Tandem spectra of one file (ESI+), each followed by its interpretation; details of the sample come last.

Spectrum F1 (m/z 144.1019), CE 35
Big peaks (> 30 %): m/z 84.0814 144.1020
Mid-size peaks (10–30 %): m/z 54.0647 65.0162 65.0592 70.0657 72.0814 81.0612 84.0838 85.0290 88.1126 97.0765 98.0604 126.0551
Tentative composition C7H14NO2+. The spectrum may be mixed. tR 6.6 min.
Peak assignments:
- 144.1020 precursor
- 98.0604 C5H8NO+
- 88.1126 C5H14N+
- 85.0290 C4H5O2+
- 84.0814 C5H10N+
- 72.0814 C4H10N+
- 70.0657 C4H8N+

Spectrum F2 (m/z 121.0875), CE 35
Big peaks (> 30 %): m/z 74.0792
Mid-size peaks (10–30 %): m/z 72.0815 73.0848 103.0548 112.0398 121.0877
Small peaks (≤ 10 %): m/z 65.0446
Neutral losses: CH4S to 73.0848. Low-mass fragments fit 72.0815 C4H10N+. No formula scored well. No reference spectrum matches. tR 6.6 min.

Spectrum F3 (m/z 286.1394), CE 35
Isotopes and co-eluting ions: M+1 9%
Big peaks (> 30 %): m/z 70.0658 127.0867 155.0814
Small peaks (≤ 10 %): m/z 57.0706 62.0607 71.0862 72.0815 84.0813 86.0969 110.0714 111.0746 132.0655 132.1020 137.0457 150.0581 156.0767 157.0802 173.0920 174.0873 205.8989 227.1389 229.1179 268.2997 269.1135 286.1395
Tentatively Glycyl-prolyl-hydroxyproline, NCC(=O)N1CCCC1C(=O)N1CC(O)CC1C(=O)O or a related isomer (C12H19N3O5, [M+H]+). Likely class: Carboxylic acids and derivatives. tR 5.8 min.
Candidates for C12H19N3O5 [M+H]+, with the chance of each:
- Glycyl-prolyl-hydroxyproline, NCC(=O)N1CCCC1C(=O)N1CC(O)CC1C(=O)O 67%
- Gly-Pro-Hyp, NCC(=O)N1CCCC1C(=O)N1CCC(O)C1C(=O)O 3%
- something else 30%
Peak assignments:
- 286.1395 precursor
- 174.0873 C6H12N3O3+
- 155.0814 C7H11N2O2+
- 132.1020 C6H14NO2+
- 132.0655 C5H10NO3+
- 127.0867 C6H11N2O+
- 110.0714 C5H8N3+
- 86.0969 C5H12N+
- 70.0658 C4H8N+

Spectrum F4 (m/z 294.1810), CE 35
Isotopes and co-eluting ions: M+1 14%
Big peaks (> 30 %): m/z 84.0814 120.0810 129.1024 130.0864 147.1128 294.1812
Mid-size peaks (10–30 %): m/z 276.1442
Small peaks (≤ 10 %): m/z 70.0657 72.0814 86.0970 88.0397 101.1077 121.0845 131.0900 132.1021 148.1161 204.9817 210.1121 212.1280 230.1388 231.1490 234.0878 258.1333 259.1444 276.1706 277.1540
[M+H]+ of C15H23N3O3; probably phenylalanyllysine, NCCCCC(NC(=O)C(N)Cc1ccccc1)C(=O)O or a near isomer. Likely class: Carboxylic acids and derivatives. tR 6.6 min.
Candidates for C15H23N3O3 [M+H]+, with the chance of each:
- phenylalanyllysine, NCCCCC(NC(=O)C(N)Cc1ccccc1)C(=O)O 72%
- something else 28%
Peak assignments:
- 294.1812 precursor
- 276.1706 C15H22N3O2+
- 147.1128 C6H15N2O2+
- 130.0864 C6H12NO2+
- 129.1024 C6H13N2O+
- 120.0810 C8H10N+
- 101.1077 C5H13N2+
- 88.0397 C3H6NO2+
- 84.0814 C5H10N+
- 70.0657 C4H8N+

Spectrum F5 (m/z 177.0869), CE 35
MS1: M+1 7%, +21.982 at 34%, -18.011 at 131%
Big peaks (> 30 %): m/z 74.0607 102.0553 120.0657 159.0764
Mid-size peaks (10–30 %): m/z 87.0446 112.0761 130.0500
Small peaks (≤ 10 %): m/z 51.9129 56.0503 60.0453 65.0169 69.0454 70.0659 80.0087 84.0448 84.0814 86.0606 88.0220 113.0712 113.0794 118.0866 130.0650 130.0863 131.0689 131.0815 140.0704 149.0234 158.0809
Tentatively Glycyl-dl-threonine, CC(O)C(NC(=O)CN)C(=O)O or a related isomer (C6H12N2O4, [M+H]+). Likely class: Carboxylic acids and derivatives. tR 6.7 min.
Candidates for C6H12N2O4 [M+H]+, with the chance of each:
- Glycyl-dl-threonine, CC(O)C(NC(=O)CN)C(=O)O 66%
- something else 34%
Peak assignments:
- 159.0764 C6H11N2O3+
- 131.0815 C5H11N2O2+
- 130.0500 C5H8NO3+
- 120.0657 C4H10NO3+
- 118.0866 C5H12NO2+
- 113.0712 C5H9N2O+
- 102.0553 C4H8NO2+
- 87.0446 C4H7O2+
- 86.0606 C4H8NO+
- 84.0448 C4H6NO+
- 74.0607 C3H8NO+
- 70.0659 C4H8N+
- 56.0503 C3H6N+

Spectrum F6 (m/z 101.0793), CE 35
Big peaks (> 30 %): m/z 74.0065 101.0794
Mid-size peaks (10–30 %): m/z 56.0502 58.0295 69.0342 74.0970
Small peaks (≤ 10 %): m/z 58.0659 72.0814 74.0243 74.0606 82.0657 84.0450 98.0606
No formula scored well. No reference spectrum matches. tR 5.9 min.

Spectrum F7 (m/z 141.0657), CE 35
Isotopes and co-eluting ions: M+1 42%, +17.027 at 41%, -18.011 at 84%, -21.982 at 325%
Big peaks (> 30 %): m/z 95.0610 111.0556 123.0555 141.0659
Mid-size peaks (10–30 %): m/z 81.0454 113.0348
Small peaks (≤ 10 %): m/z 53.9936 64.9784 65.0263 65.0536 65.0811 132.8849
Neutral losses: H2O to 123.0555, CH2O to 111.0556, CH2O2 to 95.0610, C2H4O2 to 81.0454. Low-mass fragments fit 123.0555 C6H7N2O+, 113.0348 C4H5N2O2+, 111.0556 C5H7N2O+, 95.0610 C5H7N2+, 81.0454 C4H5N2+. No formula scored well. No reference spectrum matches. tR 6.7 min.

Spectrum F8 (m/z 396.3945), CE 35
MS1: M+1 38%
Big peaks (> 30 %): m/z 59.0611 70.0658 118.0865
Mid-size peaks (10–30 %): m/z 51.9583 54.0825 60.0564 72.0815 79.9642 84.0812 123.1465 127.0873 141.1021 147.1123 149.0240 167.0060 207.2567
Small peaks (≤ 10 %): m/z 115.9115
Tentative composition C24H50N3O+. This ion alone may not settle the call. tR 6.3 min.
Peak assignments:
- 141.1021 C7H13N2O+
- 127.0873 C6H11N2O+
- 84.0812 C5H10N+
- 72.0815 C4H10N+
- 70.0658 C4H8N+
- 59.0611 C2H7N2+

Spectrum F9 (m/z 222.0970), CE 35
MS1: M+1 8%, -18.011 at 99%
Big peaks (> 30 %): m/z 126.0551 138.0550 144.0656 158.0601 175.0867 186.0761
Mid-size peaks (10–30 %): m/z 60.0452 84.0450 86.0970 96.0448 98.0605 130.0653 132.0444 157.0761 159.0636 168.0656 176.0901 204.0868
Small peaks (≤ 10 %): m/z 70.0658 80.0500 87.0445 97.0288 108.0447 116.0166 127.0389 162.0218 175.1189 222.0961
Likely formula C8H15NO6 ([M+H]+, ion C8H16NO6+). Likely class: Organooxygen compounds. tR 6.6 min.
Peak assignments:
- 222.0961 precursor
- 204.0868 C8H14NO5+
- 186.0761 C8H12NO4+
- 168.0656 C8H10NO3+
- 144.0656 C6H10NO3+
- 138.0550 C7H8NO2+
- 132.0444 C8H6NO+
- 127.0389 C6H7O3+
- 126.0551 C6H8NO2+
- 108.0447 C6H6NO+
- 98.0605 C5H8NO+
- 97.0288 C5H5O2+
- 96.0448 C5H6NO+
- 87.0445 C4H7O2+
- 86.0970 C5H12N+
- 84.0450 C4H6NO+
- 80.0500 C5H6N+
- 70.0658 C4H8N+
- 60.0452 C2H6NO+

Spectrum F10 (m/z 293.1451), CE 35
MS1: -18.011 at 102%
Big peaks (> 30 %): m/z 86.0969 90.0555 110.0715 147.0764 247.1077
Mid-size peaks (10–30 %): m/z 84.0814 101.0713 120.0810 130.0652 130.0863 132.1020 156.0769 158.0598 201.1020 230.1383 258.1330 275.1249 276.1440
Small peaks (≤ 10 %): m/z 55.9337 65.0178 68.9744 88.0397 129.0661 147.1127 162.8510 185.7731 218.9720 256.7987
Tentatively Glycyl-Alanine, CC(NC(=O)CN)C(=O)O or a related isomer (C5H10N2O3, [2M+H]+). Likely class: Carboxylic acids and derivatives. This ion alone may not settle the call. tR 5.7 min.
Peak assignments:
- 258.1330 C10H18N4O4+•
- 156.0769 C6H10N3O2+
- 147.1127 C6H15N2O2+
- 147.0764 C5H11N2O3+
- 132.1020 C6H14NO2+
- 130.0863 C6H12NO2+
- 130.0652 C9H8N+
- 129.0661 C5H9N2O2+
- 120.0810 C8H10N+
- 110.0715 C5H8N3+
- 101.0713 C4H9N2O+
- 90.0555 C3H8NO2+
- 88.0397 C3H6NO2+
- 86.0969 C5H12N+
- 84.0814 C5H10N+

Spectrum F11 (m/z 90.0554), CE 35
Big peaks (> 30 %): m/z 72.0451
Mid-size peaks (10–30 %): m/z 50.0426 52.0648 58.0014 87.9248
Neutral losses: H2O to 72.0451. Low-mass fragments fit 72.0451 C3H6NO+. No formula scored well. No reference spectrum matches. tR 5.9 min.

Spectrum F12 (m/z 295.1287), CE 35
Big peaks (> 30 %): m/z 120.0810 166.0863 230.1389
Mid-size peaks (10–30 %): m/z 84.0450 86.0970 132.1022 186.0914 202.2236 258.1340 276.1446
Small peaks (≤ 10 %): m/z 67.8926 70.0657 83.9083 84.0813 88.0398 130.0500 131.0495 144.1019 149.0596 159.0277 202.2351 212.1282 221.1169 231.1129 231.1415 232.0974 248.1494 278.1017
[M+H]+ of C14H18N2O5; best candidate, uncertain: Glutamylphenylalanine, NC(CCC(=O)NC(Cc1ccccc1)C(=O)O)C(=O)O. Likely class: Carboxylic acids and derivatives. tR 5.4 min.
Candidates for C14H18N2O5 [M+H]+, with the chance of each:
- Glutamylphenylalanine, NC(CCC(=O)NC(Cc1ccccc1)C(=O)O)C(=O)O 58%
- something else 42%
Peak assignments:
- 232.0974 C13H14NO3+
- 231.1129 C13H15N2O2+
- 221.1169 C13H17O3+
- 212.1282 C11H18NO3+
- 186.0914 C12H12NO+
- 166.0863 C9H12NO2+
- 149.0596 C9H9O2+
- 144.1019 C7H14NO2+
- 132.1022 C6H14NO2+
- 131.0495 C9H7O+
- 130.0500 C5H8NO3+
- 120.0810 C8H10N+
- 88.0398 C3H6NO2+
- 86.0970 C5H12N+
- 84.0813 C5H10N+
- 84.0450 C4H6NO+
- 70.0657 C4H8N+

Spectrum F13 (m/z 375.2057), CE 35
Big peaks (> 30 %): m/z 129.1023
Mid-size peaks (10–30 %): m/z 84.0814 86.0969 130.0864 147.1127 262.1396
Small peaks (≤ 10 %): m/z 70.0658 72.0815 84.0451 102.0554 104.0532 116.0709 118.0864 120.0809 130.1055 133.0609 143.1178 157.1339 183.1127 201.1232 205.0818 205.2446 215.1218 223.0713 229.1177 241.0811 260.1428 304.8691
Low-mass fragments fit 147.1127 C6H15N2O2+, 130.0864 C6H12NO2+, 129.1023 C6H13N2O+, 116.0709 C5H10NO2+, 86.0969 C5H12N+, 84.0814 C5H10N+, 72.0815 C4H10N+, 70.0658 C4H8N+. Often a marker: 86.0969 (leucine or isoleucine immonium), 84.0814 (lysine or pipecolate immonium); isomers are possible. Ranked ion formulas (unconfirmed): C16H31N4O4S+ (score 0.37, explains 85%); C24H27N2O2+ (score 0.13, explains 70%). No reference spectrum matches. The spectrum may be mixed. tR 6.8 min.

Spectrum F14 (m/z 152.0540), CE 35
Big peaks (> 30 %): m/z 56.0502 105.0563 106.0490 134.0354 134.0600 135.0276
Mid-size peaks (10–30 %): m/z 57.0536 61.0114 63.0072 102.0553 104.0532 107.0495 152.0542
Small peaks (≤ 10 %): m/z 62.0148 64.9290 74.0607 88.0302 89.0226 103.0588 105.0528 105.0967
Neutral losses: NH3 to 135.0276, CH2O2 to 106.0490. Low-mass fragments fit 102.0553 C4H8NO2+, 74.0607 C3H8NO+. No formula scored well. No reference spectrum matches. tR 5.7 min.

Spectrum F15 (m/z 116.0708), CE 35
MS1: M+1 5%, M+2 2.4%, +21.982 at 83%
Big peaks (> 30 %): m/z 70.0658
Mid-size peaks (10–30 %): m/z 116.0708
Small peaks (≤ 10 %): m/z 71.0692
The ion is C5H10NO2+. Likely class: Carboxylic acids and derivatives. Possibly formed in the source. tR 6.6 min.
Peak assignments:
- 116.0708 precursor
- 70.0658 C4H8N+

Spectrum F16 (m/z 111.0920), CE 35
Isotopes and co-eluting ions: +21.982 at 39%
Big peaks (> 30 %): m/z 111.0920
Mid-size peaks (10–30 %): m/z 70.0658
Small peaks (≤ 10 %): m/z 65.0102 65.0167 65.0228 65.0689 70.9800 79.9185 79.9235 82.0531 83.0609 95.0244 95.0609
Tentative composition C6H11N2+. This spectrum alone may not be enough to confirm it. tR 6.5 min.
Peak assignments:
- 111.0920 precursor
- 95.0609 C5H7N2+
- 83.0609 C4H7N2+
- 70.0658 C4H8N+

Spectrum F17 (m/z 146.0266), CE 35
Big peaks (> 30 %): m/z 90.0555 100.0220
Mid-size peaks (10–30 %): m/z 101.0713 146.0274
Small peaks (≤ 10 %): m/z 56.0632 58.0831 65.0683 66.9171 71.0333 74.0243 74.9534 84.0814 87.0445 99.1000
Tentative composition C5H8NO2S+. tR 5.7 min.

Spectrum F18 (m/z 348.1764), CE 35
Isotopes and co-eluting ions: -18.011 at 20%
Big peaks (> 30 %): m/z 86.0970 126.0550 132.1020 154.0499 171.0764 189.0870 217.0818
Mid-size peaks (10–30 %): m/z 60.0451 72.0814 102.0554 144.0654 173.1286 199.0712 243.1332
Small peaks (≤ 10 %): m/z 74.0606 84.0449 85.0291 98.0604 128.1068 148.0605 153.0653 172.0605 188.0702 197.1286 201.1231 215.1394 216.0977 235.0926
Tentatively Ser-Glu-Ile, CCC(C)C(NC(=O)C(CCC(=O)O)NC(=O)C(N)CO)C(=O)O or a related isomer (C14H25N3O7, [M+H]+). tR 5.7 min.
Candidates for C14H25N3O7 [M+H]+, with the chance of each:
- Ser-Glu-Leu, CC(C)CC(NC(=O)C(CCC(=O)O)NC(=O)C(N)CO)C(=O)O 24%
- Ser-Glu-Ile, CCC(C)C(NC(=O)C(CCC(=O)O)NC(=O)C(N)CO)C(=O)O 7%
- something else 69%
Peak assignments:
- 217.0818 C8H13N2O5+
- 216.0977 C8H14N3O4+
- 215.1394 C10H19N2O3+
- 201.1231 C9H17N2O3+
- 199.0712 C8H11N2O4+
- 197.1286 C10H17N2O2+
- 189.0870 C7H13N2O4+
- 173.1286 C8H17N2O2+
- 172.0605 C7H10NO4+
- 171.0764 C7H11N2O3+
- 154.0499 C7H8NO3+
- 153.0653 C7H9N2O2+
- 148.0605 C5H10NO4+
- 144.0654 C6H10NO3+
- 132.1020 C6H14NO2+
- 126.0550 C6H8NO2+
- 102.0554 C4H8NO2+
- 98.0604 C5H8NO+
- 86.0970 C5H12N+
- 84.0449 C4H6NO+
- 74.0606 C3H8NO+
- 72.0814 C4H10N+
- 60.0451 C2H6NO+

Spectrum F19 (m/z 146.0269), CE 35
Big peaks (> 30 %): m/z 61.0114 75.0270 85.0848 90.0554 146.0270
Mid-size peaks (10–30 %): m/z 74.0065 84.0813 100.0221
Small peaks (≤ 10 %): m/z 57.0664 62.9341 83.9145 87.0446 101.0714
Likely formula C5H7NO2S ([M+H]+, ion C5H8NO2S+). tR 6.0 min.

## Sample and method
Organism: Bacteroides thetaiotaomicron
Mass spectrometer: Thermo Q-Exactive HF
Run details: treatment: 13C-labelled inulin tracer; time: 24 h; material: microbial cells; method: HILIC-HRMS; strain: ATCC 29148; sample source: Bacteroides thetaiotaomicron cells
Study: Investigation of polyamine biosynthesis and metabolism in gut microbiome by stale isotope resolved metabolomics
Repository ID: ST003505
